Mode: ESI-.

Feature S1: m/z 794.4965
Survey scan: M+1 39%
116.1391 [10.0] 140.0116 [11.4](C2H7NO4P-) 196.0385 [17.1](C5H11NO5P-) 211.1703 [24.6](C13H23O2-)
271.2074 [11.1](C19H27O-) 281.2491 [100.0](C18H33O2-) 297.1870 [11.4](C20H25O2-) 315.1980 [30.8]
478.3006 [11.3] 479.0279 [12.1]
Identity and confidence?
[M-H]- of C43H74NO10P; a weak lead is CCCCCCCCC=CCCCCCCCC(=O)OC(COC(=O)CCCC=CCC1C=CC(=O)C1C=CC(O)CCCCC)COP(=O)(O)OCCN or something close to it. Class: Glycerophospholipids. Estimated probability 0.51. Retention time: 5.7 min. CE 30.
Chance of each structure for C43H74NO10P [M-H]-: 18% CCCCCCCCC=CCCCCCCCC(=O)OCC(COP(=O)(O)OCCN)OC(=O)CCCC=CCC1C=CC(=O)C1C=CC(O)CCCCC | 5% CCCCCCCCC=CCCCCCCCC(=O)OC(COC(=O)CCCC=CCC1C=CC(=O)C1C=CC(O)CCCCC)COP(=O)(O)OCCN | 77% something else

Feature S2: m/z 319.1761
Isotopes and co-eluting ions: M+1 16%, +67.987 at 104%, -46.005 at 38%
59.0137 [100.0](C2H3O2-) 64.2241 [23.2] 87.0087 [30.8](C3H3O3-) 105.2070 [19.0]
214.5256 [20.5] 221.1920 [19.0] 267.6121 [21.4] 279.5729 [21.5]
Identity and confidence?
Composition C15H27O7-; not identified further. Estimated probability 0.98. Retention time: 5.7 min. CE 30.

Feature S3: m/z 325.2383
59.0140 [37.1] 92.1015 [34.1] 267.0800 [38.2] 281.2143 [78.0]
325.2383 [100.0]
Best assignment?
Ion formula probably C19H33O4-. The spectrum may be mixed. Retention time: 5.7 min. CE 30.

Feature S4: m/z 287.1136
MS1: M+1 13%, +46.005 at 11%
57.0347 [6.5](C3H5O-) 59.0139 [100.0](C2H3O2-) 82.0054 [6.5] 85.0357 [5.9]
87.0089 [12.7](C3H3O3-) 99.0455 [5.9](C5H7O2- loss of C8H12O5) 134.1228 [5.9] 203.9733 [9.2]
227.9746 [12.5] 287.1139 [19.6](precursor)
Identity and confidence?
Ion formula probably C13H19O7-. Estimated probability 0.56. Retention time: 5.7 min. CE 30.

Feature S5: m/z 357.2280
59.0138 [100.0](C2H3O2-) 87.0089 [39.1](C3H3O3-) 116.9047 [18.6] 303.7951 [19.6]
Annotation?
Ion formula probably C19H33O6-. Estimated probability 0.88. The spectrum may be mixed. Retention time: 5.7 min. CE 30.

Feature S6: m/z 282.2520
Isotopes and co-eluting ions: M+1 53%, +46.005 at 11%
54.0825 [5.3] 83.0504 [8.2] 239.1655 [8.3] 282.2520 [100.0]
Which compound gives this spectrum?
Ion formula probably C18H33O2-. What was isolated is the M+1 isotope of that ion. Retention time: 5.7 min. CE 30.

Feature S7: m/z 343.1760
50.1523 [17.2] 52.6414 [18.8] 59.0138 [100.0](C2H3O2-) 87.0087 [43.8](C3H3O3-)
221.4654 [18.1]
Best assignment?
Composition C17H27O7-; not identified further. Estimated probability 0.99. The spectrum may be mixed. Retention time: 5.8 min. CE 30.

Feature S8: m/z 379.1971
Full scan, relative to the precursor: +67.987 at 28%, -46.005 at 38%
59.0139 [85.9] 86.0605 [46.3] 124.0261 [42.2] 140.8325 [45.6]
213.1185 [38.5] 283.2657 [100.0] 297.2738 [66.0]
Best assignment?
Ion formula probably C17H31O9-. Another ion of the same compound would help confirm this. Much of the strong signal is not assigned to this ion. Retention time: 5.8 min. CE 30.

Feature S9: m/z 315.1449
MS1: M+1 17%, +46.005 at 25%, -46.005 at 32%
59.0138 [100.0](C2H3O2-) 83.9507 [10.4] 87.0090 [26.5](C3H3O3-) 136.0377 [11.3]
202.1682 [12.0] 315.1451 [32.9](precursor)
Which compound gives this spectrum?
Ion formula probably C15H23O7-. A better scan would help confirm this. Estimated probability 0.90. Retention time: 5.8 min. CE 30.

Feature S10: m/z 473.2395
55.0194 [21.5](C3H3O-) 59.0139 [100.0](C2H3O2-) 98.9382 [28.9] 204.0400 [22.6]
295.2644 [33.8](C19H35O2- loss of C4H2O8) 441.1570 [41.1]
What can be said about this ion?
Ion formula probably C23H37O10-. A better scan would help confirm this. Estimated probability 0.87. The spectrum may be mixed. Retention time: 5.8 min. CE 30.

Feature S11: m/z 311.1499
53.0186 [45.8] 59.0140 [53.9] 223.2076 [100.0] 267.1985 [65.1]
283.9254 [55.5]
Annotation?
Ion formula probably C16H23O6-. Another ion of the same compound would help confirm this. The spectrum may be mixed. Retention time: 5.8 min. CE 30.

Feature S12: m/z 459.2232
59.0138 [54.2](C2H3O2-) 73.0295 [8.9](C3H5O2-) 110.0615 [9.5] 141.0172 [26.5]
238.9826 [8.7] 295.2646 [100.0] 332.2848 [9.6] 352.0688 [9.0]
377.2671 [61.9]
Annotation?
Ion formula probably C22H35O10-. Another ion of the same compound would help confirm this. Estimated probability 0.88. The spectrum may be mixed. Retention time: 5.8 min. CE 30.

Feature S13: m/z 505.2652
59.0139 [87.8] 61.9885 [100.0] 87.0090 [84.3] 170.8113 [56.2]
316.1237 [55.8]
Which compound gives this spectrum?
Ion formula probably C24H41O11-. Another ion of the same compound would help confirm this. The spectrum may be mixed. Retention time: 5.8 min. CE 30.

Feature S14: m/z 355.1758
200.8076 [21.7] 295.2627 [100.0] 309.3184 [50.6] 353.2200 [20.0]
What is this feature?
Ion formula probably C18H27O7-. A better scan would help confirm this. The spectrum may be mixed. Retention time: 5.8 min. CE 30.

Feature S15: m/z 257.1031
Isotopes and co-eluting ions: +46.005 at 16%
57.8891 [26.7] 59.0141 [43.2](C2H3O2- loss of C10H14O4) 87.0091 [71.7](C3H3O3- loss of C9H14O3) 93.0413 [26.8]
111.0445 [34.6](C6H7O2- loss of C6H10O4) 153.0921 [72.2](C9H13O2- loss of C3H4O4) 155.0720 [42.4](C8H11O3- loss of C4H6O3) 160.1006 [31.7]
199.0618 [39.2](C9H11O5- loss of C3H6O) 212.8729 [33.1] 213.1145 [36.0] 257.1041 [100.0](precursor)
Which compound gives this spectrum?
Ion formula probably C12H17O6-. Estimated probability 0.65. Retention time: 5.8 min. CE 30.

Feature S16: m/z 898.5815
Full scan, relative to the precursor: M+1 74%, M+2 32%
168.0432 [9.8](C4H11NO4P-) 279.2347 [12.8] 281.2484 [100.0](C18H33O2-) 282.2533 [10.8]
289.1798 [7.5] 317.2121 [56.4](C20H29O3-) 331.2303 [8.4] 632.0496 [7.3]
718.5344 [8.2](C46H73NO3P- loss of C2H12O9) 806.5306 [10.3](C42H79O12P-•)
What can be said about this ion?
Tentatively the lipid PC 38:5;O2 (C46H82NO10P, [M+CH3COO]-). Estimated probability 0.52. Retention time: 5.8 min. CE 30.

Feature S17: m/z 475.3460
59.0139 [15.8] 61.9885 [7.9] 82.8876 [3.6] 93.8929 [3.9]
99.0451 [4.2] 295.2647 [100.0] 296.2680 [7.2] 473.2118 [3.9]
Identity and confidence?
Tentative formulas, best first: C26H51O5S-, score 0.29. The spectrum may be mixed. Retention time: 5.8 min. CE 30.

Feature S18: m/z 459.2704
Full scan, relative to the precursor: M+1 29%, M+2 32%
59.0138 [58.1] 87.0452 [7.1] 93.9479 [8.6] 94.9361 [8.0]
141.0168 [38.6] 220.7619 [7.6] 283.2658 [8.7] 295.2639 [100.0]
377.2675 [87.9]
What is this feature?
Unknown. Retention time: 5.8 min. CE 30.

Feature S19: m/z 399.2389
59.0138 [100.0](C2H3O2-) 87.0084 [38.0](C3H3O3-) 273.2405 [29.3] 298.9166 [30.9]
360.0826 [36.3]
What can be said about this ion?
Ion formula probably C21H35O7-. Estimated probability 0.89. The spectrum may be mixed. Retention time: 5.8 min. CE 30.

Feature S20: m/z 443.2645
55.0675 [40.7] 59.0139 [100.0](C2H3O2-) 113.0613 [41.3](C6H9O2-) 132.0564 [32.7]
What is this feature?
Ion formula probably C23H39O8-. Estimated probability 0.76. The spectrum may be mixed. Retention time: 5.8 min. CE 30.

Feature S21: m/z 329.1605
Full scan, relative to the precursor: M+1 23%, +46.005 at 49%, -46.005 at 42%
59.0138 [100.0](C2H3O2-) 72.0513 [19.7] 87.0088 [65.2](C3H3O3-) 99.0449 [30.1](C5H7O2-)
113.0614 [23.1](C6H9O2-) 143.0721 [44.3](C7H11O3- loss of C9H14O4) 147.0912 [19.8] 163.8171 [22.4]
277.8402 [21.4] 329.1600 [82.2](precursor)
What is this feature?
Ion formula probably C16H25O7-. A better scan would help confirm this. Estimated probability 0.90. Retention time: 5.9 min. CE 30.

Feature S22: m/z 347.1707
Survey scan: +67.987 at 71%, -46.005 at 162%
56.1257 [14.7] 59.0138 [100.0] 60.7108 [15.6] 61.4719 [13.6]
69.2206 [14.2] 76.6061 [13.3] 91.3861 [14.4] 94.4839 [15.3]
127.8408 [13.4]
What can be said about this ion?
Composition C16H27O8-; not identified further. A better scan would help confirm this. Much of the strong signal is not assigned to this ion. Retention time: 5.9 min. CE 30.

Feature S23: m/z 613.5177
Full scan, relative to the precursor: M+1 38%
158.9756 [4.7] 283.2637 [7.2](C18H35O2-) 295.2643 [100.0](C19H35O2-) 296.2687 [11.1]
376.2735 [5.0] 613.5178 [46.7](precursor)
Annotation?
Ion formula probably C38H70NaO4-. Another ion of the same compound would help confirm this. Estimated probability 0.89. Retention time: 5.9 min. CE 30.

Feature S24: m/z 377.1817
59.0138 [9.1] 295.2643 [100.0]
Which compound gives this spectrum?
Composition C17H29O9-; not identified further. A better scan would help confirm this. Much of the strong signal is not assigned to this ion. The spectrum may be mixed. Retention time: 5.9 min. CE 30.

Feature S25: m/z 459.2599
59.0138 [64.2](C2H3O2-) 141.0171 [45.4] 295.2639 [100.0](C19H35O2- loss of C4H4O7) 377.2683 [80.1]
What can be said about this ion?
Ion formula probably C23H39O9-. Another ion of the same compound would help confirm this. Estimated probability 0.72. The spectrum may be mixed. Retention time: 5.9 min. CE 30.

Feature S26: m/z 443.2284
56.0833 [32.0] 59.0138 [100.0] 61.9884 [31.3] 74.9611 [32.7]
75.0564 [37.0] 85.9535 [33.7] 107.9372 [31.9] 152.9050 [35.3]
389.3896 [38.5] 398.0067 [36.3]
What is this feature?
Ion formula probably C22H35O9-. Another ion of the same compound would help confirm this. Much of the strong signal is not assigned to this ion. The spectrum may be mixed. Retention time: 5.9 min. CE 30.

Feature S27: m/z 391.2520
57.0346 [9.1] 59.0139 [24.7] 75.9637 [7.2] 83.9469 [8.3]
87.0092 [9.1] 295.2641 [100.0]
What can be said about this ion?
Tentative formulas, best first: C20H39O5S-, score 0.47. The spectrum may be mixed. Retention time: 5.9 min. CE 30.

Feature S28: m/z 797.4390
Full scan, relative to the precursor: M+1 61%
110.9854 [5.6](CH4O4P-) 144.8515 [3.2] 257.2284 [16.5](C19H29-) 301.2174 [100.0](C20H29O2-)
302.2200 [4.2] 495.2023 [3.1] 797.4291 [17.3]
What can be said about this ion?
Ion formula probably C45H66O10P-. Retention time: 5.9 min. CE 30.

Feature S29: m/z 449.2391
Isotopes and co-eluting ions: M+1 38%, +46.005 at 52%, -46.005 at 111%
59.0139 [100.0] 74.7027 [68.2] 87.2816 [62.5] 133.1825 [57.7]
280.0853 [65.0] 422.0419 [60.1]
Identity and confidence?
Composition C21H37O10-; not identified further. Another ion of the same compound would help confirm this. Much of the strong signal is not assigned to this ion. Retention time: 5.9 min. CE 30.

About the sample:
Source: Caenorhabditis elegans
Mass spectrometer: Thermo Orbitrap ID-X Tribrid
Run details: time: day 1 adult; method: negative mode lipidomics, C18; medium: NGM plates with OP50, 51 mM NaCl; genotype: osm-8(dr170) ptr-23(dr180) double mutant; material: whole worms (day 1 adults); chromatography: Reversed phase; Thermo Accucore Vanquish C18+ UHPLC (100 x 2.1mm, 1.5um)
Dataset: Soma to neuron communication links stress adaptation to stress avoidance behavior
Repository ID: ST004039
